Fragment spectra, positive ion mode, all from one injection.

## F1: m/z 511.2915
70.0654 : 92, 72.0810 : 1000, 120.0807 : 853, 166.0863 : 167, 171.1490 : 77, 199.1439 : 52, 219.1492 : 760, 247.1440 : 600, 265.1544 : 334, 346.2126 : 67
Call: Likely Bilaid A, CC(C)C(NC(=O)C(N)Cc1ccccc1)C(=O)NC(C(=O)NC(Cc1ccccc1)C(=O)O)C(C)C or a close isomer (C28H38N4O5, [M+H]+). Eluted at 5.3 min.
Chance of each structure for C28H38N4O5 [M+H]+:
Bilaid A, CC(C)C(NC(=O)C(N)Cc1ccccc1)C(=O)NC(C(=O)NC(Cc1ccccc1)C(=O)O)C(C)C (72%)
something else (28%)
Peaks:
70.0654 C4H8N+
72.0810 C4H10N+
120.0807 C8H10N+
166.0863 C9H12NO2+
171.1490 C9H19N2O+
199.1439 C10H19N2O2+
219.1492 C13H19N2O+
247.1440 C14H19N2O2+
265.1544 C14H21N2O3+
346.2126 C19H28N3O3+

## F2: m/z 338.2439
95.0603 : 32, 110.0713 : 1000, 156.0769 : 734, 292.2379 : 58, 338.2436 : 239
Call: [M+H]+ of C18H31N3O3; a weak lead is 2-(dodecanoylamino)-3-(1H-imidazol-5-yl)propanoic acid, CCCCCCCCCCCC(=O)NC(Cc1cnc[nH]1)C(=O)O or something close to it. Class: Carboxylic acids and derivatives. Eluted at 5.6 min.
Chance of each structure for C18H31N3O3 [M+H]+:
2-(dodecanoylamino)-3-(1H-imidazol-5-yl)propanoic acid, CCCCCCCCCCCC(=O)NC(Cc1cnc[nH]1)C(=O)O (61%)
something else (39%)
Peaks:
110.0713 C5H8N3+
156.0769 C6H10N3O2+
292.2379 C17H30N3O+ (CH2O2 lost)
338.2436 C18H32N3O3+ precursor

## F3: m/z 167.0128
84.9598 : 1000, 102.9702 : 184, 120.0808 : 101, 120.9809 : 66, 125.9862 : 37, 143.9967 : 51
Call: Probably not a sample metabolite as such: calcium adduct ion, CaC5H7N2O2+. Eluted at 5.2 min.

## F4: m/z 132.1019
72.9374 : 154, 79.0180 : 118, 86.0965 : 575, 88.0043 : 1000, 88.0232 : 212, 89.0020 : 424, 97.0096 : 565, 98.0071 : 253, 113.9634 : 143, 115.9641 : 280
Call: C6H14NO2+; most likely C6H13NO2 as [M+H]+. No structure assigned. Much of the strong signal is not assigned to this ion. Eluted at 5.6 min.

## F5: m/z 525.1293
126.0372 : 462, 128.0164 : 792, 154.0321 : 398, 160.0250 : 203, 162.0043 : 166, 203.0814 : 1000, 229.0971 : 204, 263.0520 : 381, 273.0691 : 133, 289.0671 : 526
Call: C22H29N4O5S3+; most likely C22H28N4O5S3 as [M+H]+. No structure assigned. Eluted at 5.5 min.
Peaks:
126.0372 C6H8NS+
128.0164 C5H6NOS+
154.0321 C7H8NOS+
162.0043 C5H8NOS2+
203.0814 C11H11N2O2+

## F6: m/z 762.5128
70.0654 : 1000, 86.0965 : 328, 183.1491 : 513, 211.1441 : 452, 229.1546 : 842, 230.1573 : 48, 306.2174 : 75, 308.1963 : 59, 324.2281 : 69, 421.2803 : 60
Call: Low-mass fragments fit 86.0965 C5H12N+, 70.0654 C4H8N+. Eluted at 5.2 min.

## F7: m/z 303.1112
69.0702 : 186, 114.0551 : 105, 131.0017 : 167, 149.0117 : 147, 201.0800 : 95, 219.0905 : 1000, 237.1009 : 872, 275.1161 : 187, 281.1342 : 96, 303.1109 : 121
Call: Likely metal adduct ion. Eluted at 5.6 min.

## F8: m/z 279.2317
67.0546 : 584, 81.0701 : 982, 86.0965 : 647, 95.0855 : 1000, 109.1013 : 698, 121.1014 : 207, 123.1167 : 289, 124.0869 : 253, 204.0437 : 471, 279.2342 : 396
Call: Low-mass fragments fit 123.1167 C9H15+, 121.1014 C9H13+, 109.1013 C8H13+, 95.0855 C7H11+, 86.0965 C5H12N+, 81.0701 C6H9+, 67.0546 C5H7+. Eluted at 5.4 min.

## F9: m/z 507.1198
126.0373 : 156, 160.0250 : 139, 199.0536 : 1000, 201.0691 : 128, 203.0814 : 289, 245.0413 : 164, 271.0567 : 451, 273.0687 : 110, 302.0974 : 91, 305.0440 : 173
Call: C22H27N4O4S3+; most likely C22H26N4O4S3 as [M+H]+. No structure assigned. Eluted at 5.6 min.
Peaks:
126.0373 C6H8NS+
160.0250 C6H10NS2+
203.0814 C11H11N2O2+
305.0440 C11H17N2O2S3+

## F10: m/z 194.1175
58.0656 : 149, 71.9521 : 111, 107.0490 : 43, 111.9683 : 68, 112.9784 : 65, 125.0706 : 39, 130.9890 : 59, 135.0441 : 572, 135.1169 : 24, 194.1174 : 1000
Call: C11H16NO2+; most likely C11H16NO2 as [M]+. No structure assigned. Eluted at 5.2 min.
Chance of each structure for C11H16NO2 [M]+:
(4-carboxyphenyl)methyl-trimethylazanium, C[N+](C)(C)Cc1ccc(C(=O)O)cc1 (48%)
(3-carboxyphenyl)methyl-trimethylazanium, C[N+](C)(C)Cc1cccc(C(=O)O)c1 (3%)
something else (49%)
Peaks:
58.0656 C3H8N+
107.0490 C7H7O+ (C4H9NO lost)
135.0441 C8H7O2+ (C3H9N lost)
135.1169 C10H15+ (CHNO2 lost)
194.1174 C11H16NO2+ precursor

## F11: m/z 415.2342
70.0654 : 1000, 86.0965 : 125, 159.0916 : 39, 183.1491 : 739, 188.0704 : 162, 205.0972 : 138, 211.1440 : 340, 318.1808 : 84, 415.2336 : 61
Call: [M+H]+ of C22H30N4O4; a weak lead is CCC(C)C(NC(=O)C1CCCN1)C(=O)NC(Cc1c[nH]c2ccccc12)C(=O)O or something close to it. Eluted at 5.4 min.
Chance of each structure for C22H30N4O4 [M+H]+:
CC(C)CC(NC(=O)C1CCCN1)C(=O)NC(Cc1c[nH]c2ccccc12)C(=O)O (23%)
CCC(C)C(NC(=O)C1CCCN1)C(=O)NC(Cc1c[nH]c2ccccc12)C(=O)O (10%)
something else (67%)
Peaks:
70.0654 C4H8N+
86.0965 C5H12N+
183.1491 C10H19N2O+
188.0704 C11H10NO2+
205.0972 C11H13N2O2+
211.1440 C11H19N2O2+
318.1808 C17H24N3O3+ (C5H7NO lost)
415.2336 C22H31N4O4+ precursor

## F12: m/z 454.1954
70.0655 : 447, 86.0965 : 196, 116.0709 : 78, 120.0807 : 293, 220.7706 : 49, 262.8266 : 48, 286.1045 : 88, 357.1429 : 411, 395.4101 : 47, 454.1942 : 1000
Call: Low-mass fragments fit 120.0807 C8H10N+, 116.0709 C5H10NO2+, 86.0965 C5H12N+, 70.0655 C4H8N+. Eluted at 5.4 min.

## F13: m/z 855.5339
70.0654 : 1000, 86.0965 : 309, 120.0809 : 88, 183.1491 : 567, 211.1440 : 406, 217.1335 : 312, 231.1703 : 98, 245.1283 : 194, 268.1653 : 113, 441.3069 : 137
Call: Ion formula probably C44H71N8O9+. Eluted at 5.3 min.
Peaks:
70.0654 C4H8N+
86.0965 C5H12N+
120.0809 C8H10N+
183.1491 C10H19N2O+
211.1440 C11H19N2O2+
217.1335 C13H17N2O+
231.1703 C11H23N2O3+
245.1283 C14H17N2O2+
268.1653 C13H22N3O3+

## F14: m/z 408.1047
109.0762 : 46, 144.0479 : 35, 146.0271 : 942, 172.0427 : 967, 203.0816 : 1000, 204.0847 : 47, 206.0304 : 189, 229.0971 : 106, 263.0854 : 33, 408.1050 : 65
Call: C18H22N3O4S2+; most likely C18H21N3O4S2 as [M+H]+. No structure assigned. Eluted at 5.6 min.
Peaks:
109.0762 C6H9N2+
146.0271 C5H8NO2S+
172.0427 C7H10NO2S+
203.0816 C11H11N2O2+
206.0304 C7H12NO2S2+
229.0971 C13H13N2O2+
408.1050 C18H22N3O4S2+ precursor

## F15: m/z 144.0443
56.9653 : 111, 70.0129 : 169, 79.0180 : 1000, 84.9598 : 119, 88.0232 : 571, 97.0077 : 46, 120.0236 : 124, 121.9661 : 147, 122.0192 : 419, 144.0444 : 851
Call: Ion formula probably C9H6NO+. Eluted at 5.1 min.

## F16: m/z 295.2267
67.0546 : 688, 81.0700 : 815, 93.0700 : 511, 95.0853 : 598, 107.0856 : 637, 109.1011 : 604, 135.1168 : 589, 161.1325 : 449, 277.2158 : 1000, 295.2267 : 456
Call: Neutral losses: H2O to 277.2158. Low-mass fragments fit 161.1325 C12H17+, 135.1168 C10H15+, 109.1011 C8H13+, 107.0856 C8H11+, 95.0853 C7H11+, 93.0700 C7H9+, 81.0700 C6H9+, 67.0546 C5H7+. Eluted at 5.5 min.

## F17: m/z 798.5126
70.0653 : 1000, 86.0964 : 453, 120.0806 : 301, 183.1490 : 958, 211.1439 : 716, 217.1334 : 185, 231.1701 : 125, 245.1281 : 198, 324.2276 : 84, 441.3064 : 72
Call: Low-mass fragments fit 120.0806 C8H10N+, 86.0964 C5H12N+, 70.0653 C4H8N+. Eluted at 5.2 min.

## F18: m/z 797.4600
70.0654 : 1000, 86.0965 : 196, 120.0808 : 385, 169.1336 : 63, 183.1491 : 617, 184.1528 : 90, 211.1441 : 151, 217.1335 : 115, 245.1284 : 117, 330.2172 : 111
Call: C40H61N8O9+; most likely C40H60N8O9 as [M+H]+. No structure assigned. Eluted at 5.3 min.
Chance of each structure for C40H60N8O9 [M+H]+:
CC(C)CC(NC(=O)C(Cc1ccccc1)NC(=O)C1CCCN1C(=O)C1CCCN1C(=O)C(N)C(C)C)C(=O)NC(CCC(N)=O)C(=O)N1CCCC1C(=O)O (27%)
something else (73%)
Peaks:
70.0654 C4H8N+
86.0965 C5H12N+
120.0808 C8H10N+
169.1336 C9H17N2O+
183.1491 C10H19N2O+
211.1441 C11H19N2O2+
217.1335 C13H17N2O+
245.1284 C14H17N2O2+
330.2172 C19H28N3O2+

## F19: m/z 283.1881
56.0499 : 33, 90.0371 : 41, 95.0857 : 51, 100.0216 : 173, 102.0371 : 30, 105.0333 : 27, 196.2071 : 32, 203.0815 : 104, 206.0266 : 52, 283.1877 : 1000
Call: Low-mass fragments fit 56.0499 C3H6N+. Eluted at 5.5 min.

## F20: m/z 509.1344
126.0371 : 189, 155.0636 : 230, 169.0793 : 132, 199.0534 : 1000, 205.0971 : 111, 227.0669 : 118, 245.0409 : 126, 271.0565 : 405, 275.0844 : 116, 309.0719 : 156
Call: C22H29N4O4S3+; most likely C22H28N4O4S3 as [M+H]+. No structure assigned. Eluted at 5.3 min.
Peaks:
126.0371 C6H8NS+
155.0636 C7H11N2S+
169.0793 C8H13N2S+
205.0971 C11H13N2O2+
227.0669 C10H15N2S2+
245.0409 C9H13N2O2S2+
309.0719 C14H17N2O2S2+

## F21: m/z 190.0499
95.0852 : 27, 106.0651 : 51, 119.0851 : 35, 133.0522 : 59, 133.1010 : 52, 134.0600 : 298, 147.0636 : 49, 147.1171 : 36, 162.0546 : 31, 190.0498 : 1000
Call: Ion formula probably C10H8NO3+. Eluted at 5.4 min.
Chance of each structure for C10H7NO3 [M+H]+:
1H-indol-3-yl 2-oxoacetate, O=CC(=O)Oc1c[nH]c2ccccc12 (16%)
something else (84%)
Peaks:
106.0651 C7H8N+ (C3O3 lost)
133.0522 C8H7NO+•
134.0600 C8H8NO+ (C2O2 lost)
162.0546 C9H8NO2+ (CO lost)
190.0498 C10H8NO3+ precursor

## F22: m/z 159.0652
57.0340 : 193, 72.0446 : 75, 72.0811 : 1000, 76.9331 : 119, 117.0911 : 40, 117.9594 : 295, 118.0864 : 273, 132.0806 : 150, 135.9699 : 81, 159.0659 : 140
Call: Ion formula probably C7H11O4+. A better scan would help confirm this. Much of the strong signal is not assigned to this ion. Eluted at 5.2 min.

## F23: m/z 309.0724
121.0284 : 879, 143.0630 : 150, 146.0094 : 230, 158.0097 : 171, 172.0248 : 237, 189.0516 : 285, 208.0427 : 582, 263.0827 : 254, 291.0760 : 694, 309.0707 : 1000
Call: Low-mass fragments fit 172.0248 C6H6NO5+. Eluted at 5.3 min.

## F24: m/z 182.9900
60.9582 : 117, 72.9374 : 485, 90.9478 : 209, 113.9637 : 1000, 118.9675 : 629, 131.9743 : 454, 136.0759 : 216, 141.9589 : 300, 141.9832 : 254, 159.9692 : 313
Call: Likely inorganic or metal-containing ion. Eluted at 5.6 min.

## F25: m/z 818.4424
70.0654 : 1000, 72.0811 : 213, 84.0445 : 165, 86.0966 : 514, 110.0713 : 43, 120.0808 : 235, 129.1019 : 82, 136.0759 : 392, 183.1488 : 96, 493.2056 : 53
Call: Low-mass fragments fit 136.0759 C8H10NO+, 120.0808 C8H10N+, 86.0966 C5H12N+, 84.0445 C4H6NO+, 72.0811 C4H10N+, 70.0654 C4H8N+. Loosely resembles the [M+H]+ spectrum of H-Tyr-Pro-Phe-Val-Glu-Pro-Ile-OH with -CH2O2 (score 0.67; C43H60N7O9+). Eluted at 5.4 min.

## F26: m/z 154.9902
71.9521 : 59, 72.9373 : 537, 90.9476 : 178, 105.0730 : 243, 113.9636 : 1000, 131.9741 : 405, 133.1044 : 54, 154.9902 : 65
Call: Likely inorganic or metal-containing ion. Eluted at 5.4 min.

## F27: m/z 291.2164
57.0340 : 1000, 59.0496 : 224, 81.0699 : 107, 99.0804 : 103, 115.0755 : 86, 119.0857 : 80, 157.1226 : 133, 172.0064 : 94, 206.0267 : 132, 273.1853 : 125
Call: C15H31O5+; most likely C15H30O5 as [M+H]+. No structure assigned. Eluted at 5.6 min.
Chance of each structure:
C=CCOCC(C)OCC(C)OCC(C)OCC(C)O as [M+H]+ (34%)
2-[2-[2-(2-prop-2-enoxypropoxy)propoxy]propoxy]propan-1-ol, C=CCOC(C)COC(C)COC(C)COC(C)CO as [M+H]+ (12%)
PPG (5), CC(O)COC(C)COC(C)COC(C)COC(C)CO as [M+H-H2O]+ (7%)
something else (47%)
Peaks:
57.0340 C3H5O+
59.0496 C3H7O+
81.0699 C6H9+
99.0804 C6H11O+
115.0755 C6H11O2+
119.0857 C9H11+
157.1226 C9H17O2+

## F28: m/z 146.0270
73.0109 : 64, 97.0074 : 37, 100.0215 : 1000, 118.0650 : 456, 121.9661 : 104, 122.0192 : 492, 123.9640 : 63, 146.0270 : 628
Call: Ion formula probably C5H8NO2S+. Eluted at 5.3 min.

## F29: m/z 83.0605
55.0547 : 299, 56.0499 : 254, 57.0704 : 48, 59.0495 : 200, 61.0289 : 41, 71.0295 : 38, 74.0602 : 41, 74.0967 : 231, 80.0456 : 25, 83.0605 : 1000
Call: Ion formula probably C4H7N2+. Eluted at 5.2 min.

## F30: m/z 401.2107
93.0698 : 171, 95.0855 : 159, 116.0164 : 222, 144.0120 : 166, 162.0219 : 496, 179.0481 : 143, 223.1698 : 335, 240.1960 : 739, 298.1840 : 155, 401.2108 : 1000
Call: Ranked ion formulas (unconfirmed): C19H33N2O5S+ (score 0.62, explains 100%). If right, neutral C19H32N2O5S, [M+H]+. Assuming C19H33N2O5S+: fragments: 298.1840 C16H28NO2S+, 240.1960 C14H26NO2+, 223.1698 C14H23O2+, 179.0481 C5H11N2O3S+, 162.0219 C5H8NO3S+, 144.0120 C5H6NO2S+, 116.0164 C4H6NOS+, 95.0855 C7H11+, 93.0698 C7H9+. Eluted at 5.5 min.

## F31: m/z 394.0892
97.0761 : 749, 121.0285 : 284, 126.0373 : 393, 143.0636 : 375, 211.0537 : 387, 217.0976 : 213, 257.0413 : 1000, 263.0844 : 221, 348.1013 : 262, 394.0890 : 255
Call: C17H20N3O4S2+; most likely C17H19N3O4S2 as [M+H]+. No structure assigned. Eluted at 5.6 min.
Peaks:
97.0761 C5H9N2+
121.0285 C7H5O2+
126.0373 C6H8NS+
143.0636 C6H11N2S+
217.0976 C12H13N2O2+
257.0413 C10H13N2O2S2+
263.0844 C13H15N2O2S+
348.1013 C16H18N3O4S+ (CH2S lost)
394.0890 C17H20N3O4S2+ precursor

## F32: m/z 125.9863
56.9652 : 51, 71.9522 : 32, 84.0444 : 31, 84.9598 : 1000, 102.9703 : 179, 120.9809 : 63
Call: Probably not a sample metabolite as such: calcium adduct ion, CaC3H4NO2+. Eluted at 5.7 min.

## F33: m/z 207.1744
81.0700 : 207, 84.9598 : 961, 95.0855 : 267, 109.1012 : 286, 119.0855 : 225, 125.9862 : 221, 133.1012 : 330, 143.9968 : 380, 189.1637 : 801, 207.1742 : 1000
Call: C14H23O+; most likely C14H22O as [M+H]+. No structure assigned. Eluted at 5.4 min.
Peaks:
81.0700 C6H9+
95.0855 C7H11+
109.1012 C8H13+ (C6H10O lost)
119.0855 C9H11+ (C5H12O lost)
133.1012 C10H13+ (C4H10O lost)
189.1637 C14H21+ (H2O lost)
207.1742 C14H23O+ precursor

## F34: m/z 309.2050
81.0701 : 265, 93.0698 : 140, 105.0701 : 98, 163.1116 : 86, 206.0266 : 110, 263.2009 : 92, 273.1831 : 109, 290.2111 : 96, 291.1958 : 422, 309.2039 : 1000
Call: Neutral losses: 2 H2O to 273.1831. Ranked ion formulas (unconfirmed): C18H29O4+ (score 0.88, explains 76%). Assuming C18H29O4+: assigned ions: 291.1958 C18H27O3+, 263.2009 C17H27O2+, 163.1116 C11H15O+, 105.0701 C8H9+, 93.0698 C7H9+, 81.0701 C6H9+. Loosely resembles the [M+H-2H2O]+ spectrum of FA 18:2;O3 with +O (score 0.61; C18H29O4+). Eluted at 5.5 min.

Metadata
Source given for the study: food fermentation metagenome
Acquired on: Q Exactive
Preparation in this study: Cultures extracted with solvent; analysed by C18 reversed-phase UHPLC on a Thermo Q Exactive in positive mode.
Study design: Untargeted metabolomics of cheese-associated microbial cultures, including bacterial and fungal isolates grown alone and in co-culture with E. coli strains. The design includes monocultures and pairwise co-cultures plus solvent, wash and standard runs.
Method: C18 RP-UHPLC positive, Q Exactive
Study: cheese cultures - Jan 2018
